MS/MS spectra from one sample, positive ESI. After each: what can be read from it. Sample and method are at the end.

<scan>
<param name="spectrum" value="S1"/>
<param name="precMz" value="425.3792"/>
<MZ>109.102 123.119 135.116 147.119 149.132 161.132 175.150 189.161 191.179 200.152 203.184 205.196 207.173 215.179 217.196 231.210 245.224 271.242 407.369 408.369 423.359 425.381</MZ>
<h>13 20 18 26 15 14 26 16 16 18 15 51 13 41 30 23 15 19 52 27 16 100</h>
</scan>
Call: Likely formula C30H48O ([M+H]+, ion C30H49O+). Estimated probability 0.84. Observed at 10.9 min.
Candidates, with the chance of each: CC1(C)CCC2(C)CCC3(C)C(=CC=C4C5(C)CCC(O)C(C)(C)C5CCC43C)C2C1 as [M+H]+, p=6%; Protopanaxadiol, CC(C)=CCCC(C)(O)C1CCC2(C)C1C(O)CC1C3(C)CCC(O)C(C)(C)C3CCC12C as [M+H-2H2O]+, p=4%; other, p=90%
Peak formulas, by exact mass: 109.102 C8H13+; 135.116 C10H15+; 149.132 C11H17+; 161.132 C12H17+; 191.179 C14H23+; 205.196 C15H25+; 207.173 C14H23O+; 215.179 C16H23+; 217.196 C16H25+; 231.210 C17H27+; 245.224 C18H29+; 271.242 C20H31+; 407.369 C30H47+ (H2O lost); 425.381 C30H49O+ (precursor)

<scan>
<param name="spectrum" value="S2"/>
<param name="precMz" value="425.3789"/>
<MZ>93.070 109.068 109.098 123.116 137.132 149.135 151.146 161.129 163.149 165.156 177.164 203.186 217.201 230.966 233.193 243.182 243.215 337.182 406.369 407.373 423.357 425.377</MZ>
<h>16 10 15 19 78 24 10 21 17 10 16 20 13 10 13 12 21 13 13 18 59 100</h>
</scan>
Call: Best ion formula, uncertain: C30H49O+. Observed at 11.0 min.

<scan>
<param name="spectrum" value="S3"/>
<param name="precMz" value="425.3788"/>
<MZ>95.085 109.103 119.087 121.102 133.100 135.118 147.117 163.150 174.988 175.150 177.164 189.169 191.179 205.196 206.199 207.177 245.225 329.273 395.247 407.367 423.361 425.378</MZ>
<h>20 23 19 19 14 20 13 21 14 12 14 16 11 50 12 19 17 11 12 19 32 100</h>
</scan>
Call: Composition C30H49O+; not identified further. Observed at 11.0 min.

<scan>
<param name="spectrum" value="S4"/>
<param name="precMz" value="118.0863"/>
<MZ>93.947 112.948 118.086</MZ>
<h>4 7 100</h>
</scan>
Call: Composition C5H12NO2+; not identified further. A better scan would help confirm this. Observed at 11.1 min.

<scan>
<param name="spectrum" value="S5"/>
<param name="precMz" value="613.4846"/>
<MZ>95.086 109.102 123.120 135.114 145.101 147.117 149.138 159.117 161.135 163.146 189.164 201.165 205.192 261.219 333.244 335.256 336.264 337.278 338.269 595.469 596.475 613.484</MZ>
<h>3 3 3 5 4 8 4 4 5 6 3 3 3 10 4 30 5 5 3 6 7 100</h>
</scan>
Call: Likely formula C39H64O5 ([M+H]+, ion C39H65O5+). Estimated probability 0.91. Observed at 11.2 min.
Peak formulas, by exact mass: 95.086 C7H11+; 109.102 C8H13+; 145.101 C11H13+; 147.117 C11H15+; 159.117 C12H15+; 189.164 C14H21+; 201.165 C15H21+; 261.219 C18H29O+; 333.244 C21H33O3+; 335.256 C21H35O3+; 595.469 C39H63O4+ (H2O lost); 613.484 C39H65O5+ (precursor)

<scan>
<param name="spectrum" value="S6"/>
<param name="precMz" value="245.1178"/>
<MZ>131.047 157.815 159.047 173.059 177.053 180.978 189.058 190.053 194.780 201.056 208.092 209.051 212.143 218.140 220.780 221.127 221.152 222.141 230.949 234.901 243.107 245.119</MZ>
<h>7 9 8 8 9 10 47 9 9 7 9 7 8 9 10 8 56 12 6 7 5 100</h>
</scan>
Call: Likely formula C15H16O3 ([M+H]+, ion C15H17O3+). Some main peaks are unassigned, so the spectrum may be mixed. Observed at 11.2 min.

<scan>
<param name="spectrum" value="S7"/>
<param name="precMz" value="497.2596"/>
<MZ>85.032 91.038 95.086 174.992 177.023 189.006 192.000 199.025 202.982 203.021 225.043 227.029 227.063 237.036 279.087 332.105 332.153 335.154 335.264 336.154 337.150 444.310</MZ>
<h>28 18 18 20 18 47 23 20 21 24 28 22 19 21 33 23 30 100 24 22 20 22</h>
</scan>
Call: Low-mass fragments fit 95.086 C7H11+, 91.038 C3H7O3+. No confident formula. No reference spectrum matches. Observed at 11.2 min.

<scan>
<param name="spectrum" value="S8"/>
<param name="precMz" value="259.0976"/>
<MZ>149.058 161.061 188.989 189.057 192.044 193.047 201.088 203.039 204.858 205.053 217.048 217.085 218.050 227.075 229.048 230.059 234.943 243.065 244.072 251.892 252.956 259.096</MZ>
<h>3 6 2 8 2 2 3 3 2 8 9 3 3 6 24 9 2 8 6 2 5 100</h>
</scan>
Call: Likely formula C15H14O4 ([M+H]+, ion C15H15O4+). Estimated probability 0.81. Observed at 11.2 min.
Candidates for C15H14O4 [M+H]+, with the chance of each: Ptaeroxylin, CC1=CCc2c(cc3oc(C)cc(=O)c3c2O)OC1, p=18%; other, p=82%
Peak formulas, by exact mass: 217.048 C12H9O4+ (C3H6 lost); 217.085 C13H13O3+ (C2H2O lost); 229.048 C13H9O4+ (C2H6 lost); 243.065 C14H11O4+ (CH4 lost); 259.096 C15H15O4+ (precursor)

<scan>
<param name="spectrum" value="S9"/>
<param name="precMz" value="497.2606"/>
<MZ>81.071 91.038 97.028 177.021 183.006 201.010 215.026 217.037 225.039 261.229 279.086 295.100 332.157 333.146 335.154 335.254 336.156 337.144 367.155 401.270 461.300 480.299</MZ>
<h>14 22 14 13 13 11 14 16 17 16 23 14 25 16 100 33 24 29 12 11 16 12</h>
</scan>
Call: Low-mass fragments fit 91.038 C3H7O3+. No confident formula. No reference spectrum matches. Observed at 11.2 min.

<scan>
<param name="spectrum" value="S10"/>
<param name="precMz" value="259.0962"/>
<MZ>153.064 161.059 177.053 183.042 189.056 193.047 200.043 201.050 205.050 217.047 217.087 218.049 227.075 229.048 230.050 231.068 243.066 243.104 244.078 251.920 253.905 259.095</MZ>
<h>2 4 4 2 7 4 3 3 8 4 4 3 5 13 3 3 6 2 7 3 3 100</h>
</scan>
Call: Composition C15H15O4+; not identified further. Observed at 11.2 min.

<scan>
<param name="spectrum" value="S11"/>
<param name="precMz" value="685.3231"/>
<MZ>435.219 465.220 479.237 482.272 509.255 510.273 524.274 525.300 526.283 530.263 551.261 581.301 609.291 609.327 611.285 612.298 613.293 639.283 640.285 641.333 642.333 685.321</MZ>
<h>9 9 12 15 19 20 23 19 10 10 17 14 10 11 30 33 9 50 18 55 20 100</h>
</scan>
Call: Losses from the precursor: CO2 to 641.333, C2H6O to 639.283. No confident formula. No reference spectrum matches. Observed at 11.2 min.

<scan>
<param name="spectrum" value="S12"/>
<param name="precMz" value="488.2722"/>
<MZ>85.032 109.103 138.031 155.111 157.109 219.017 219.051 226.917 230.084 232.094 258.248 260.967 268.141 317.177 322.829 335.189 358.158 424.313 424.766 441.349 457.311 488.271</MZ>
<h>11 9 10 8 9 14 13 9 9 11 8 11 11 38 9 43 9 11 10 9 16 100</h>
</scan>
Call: No confident formula. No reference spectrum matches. Observed at 11.2 min.

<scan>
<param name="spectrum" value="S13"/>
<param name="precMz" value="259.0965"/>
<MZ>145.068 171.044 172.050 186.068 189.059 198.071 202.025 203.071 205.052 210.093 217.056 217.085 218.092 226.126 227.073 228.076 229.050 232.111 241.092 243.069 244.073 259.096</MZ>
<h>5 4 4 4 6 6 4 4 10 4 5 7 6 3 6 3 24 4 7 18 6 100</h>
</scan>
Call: Composition C15H15O4+; not identified further. Observed at 11.3 min.

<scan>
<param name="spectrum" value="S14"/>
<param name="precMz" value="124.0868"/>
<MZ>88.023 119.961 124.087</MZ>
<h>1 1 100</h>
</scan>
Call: Best ion formula, uncertain: C6H10N3+. A better scan would help confirm this. Observed at 11.4 min.

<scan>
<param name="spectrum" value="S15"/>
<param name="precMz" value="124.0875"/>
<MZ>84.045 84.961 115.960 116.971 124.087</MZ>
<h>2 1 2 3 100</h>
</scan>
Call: Composition C6H10N3+; not identified further. A better scan would help confirm this. Observed at 11.4 min.

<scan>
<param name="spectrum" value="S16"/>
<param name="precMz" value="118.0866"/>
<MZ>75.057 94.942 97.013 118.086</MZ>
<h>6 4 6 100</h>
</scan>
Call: Best ion formula, uncertain: C5H12NO2+. Observed at 11.4 min.

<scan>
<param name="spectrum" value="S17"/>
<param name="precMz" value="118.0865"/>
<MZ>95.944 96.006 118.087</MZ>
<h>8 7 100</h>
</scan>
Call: Composition C5H12NO2+; not identified further. A better scan would help confirm this. Observed at 11.5 min.

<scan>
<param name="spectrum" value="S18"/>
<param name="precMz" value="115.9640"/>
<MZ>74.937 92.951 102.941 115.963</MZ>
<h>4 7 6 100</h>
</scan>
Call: Likely nickel adduct ion: NiC2H4NO+. Estimated probability 0.58. Observed at 11.5 min.

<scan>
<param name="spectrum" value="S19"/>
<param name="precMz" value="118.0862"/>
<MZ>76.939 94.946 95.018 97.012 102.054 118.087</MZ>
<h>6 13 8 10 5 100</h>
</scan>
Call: Composition C5H12NO2+; not identified further. Observed at 11.5 min.

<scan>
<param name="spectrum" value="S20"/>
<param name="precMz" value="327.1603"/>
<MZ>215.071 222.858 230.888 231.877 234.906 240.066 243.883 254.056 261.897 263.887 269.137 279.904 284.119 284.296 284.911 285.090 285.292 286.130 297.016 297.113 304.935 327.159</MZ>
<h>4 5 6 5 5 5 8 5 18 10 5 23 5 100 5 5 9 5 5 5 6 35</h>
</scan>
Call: Best ion formula, uncertain: C20H23O4+. A better scan would help confirm this. Some main peaks are unassigned, so the spectrum may be mixed. Observed at 11.5 min.

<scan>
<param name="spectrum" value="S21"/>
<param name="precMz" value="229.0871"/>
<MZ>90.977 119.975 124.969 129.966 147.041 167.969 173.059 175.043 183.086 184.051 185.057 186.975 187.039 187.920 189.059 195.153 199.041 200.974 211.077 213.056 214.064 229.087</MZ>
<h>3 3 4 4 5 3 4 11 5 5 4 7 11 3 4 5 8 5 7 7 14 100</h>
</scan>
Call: Best ion formula, uncertain: C14H13O3+. Observed at 11.6 min.

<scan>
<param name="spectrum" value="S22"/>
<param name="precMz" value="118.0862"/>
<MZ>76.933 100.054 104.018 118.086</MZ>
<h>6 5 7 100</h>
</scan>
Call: Composition C5H12NO2+; not identified further. Observed at 11.6 min.

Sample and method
Organism or sample type: Citrus sinensis
Mass spectrometer: maXis 4G
Study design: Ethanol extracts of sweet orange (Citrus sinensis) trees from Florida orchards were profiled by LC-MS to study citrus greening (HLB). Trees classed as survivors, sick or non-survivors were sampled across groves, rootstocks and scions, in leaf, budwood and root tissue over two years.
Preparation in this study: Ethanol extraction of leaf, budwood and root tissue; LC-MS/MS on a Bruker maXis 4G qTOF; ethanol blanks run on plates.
Genotype: rootstock Sour Orange
Setting: orchard grove
Extract: ethanol
Material: Leaf
Health: Sick
Disease rating: 3.5
Strain: Parson Brown scion
Dataset: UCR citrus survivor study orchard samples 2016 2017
